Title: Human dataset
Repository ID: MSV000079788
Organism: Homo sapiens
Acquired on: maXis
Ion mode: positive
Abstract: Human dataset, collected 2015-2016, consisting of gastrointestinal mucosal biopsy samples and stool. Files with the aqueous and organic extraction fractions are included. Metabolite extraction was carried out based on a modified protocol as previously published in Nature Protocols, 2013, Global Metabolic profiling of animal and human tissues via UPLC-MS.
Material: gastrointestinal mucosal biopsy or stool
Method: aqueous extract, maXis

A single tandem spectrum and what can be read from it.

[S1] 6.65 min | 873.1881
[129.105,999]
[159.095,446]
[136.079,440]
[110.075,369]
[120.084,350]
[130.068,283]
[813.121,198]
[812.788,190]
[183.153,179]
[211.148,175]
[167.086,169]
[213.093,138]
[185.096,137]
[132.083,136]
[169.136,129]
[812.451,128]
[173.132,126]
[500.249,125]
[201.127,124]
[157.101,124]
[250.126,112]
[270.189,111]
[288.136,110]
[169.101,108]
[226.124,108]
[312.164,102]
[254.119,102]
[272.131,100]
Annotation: Low-mass fragments fit 173.132 C13H17+, 169.101 C13H13+, 157.101 C12H13+. Formula: undetermined. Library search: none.
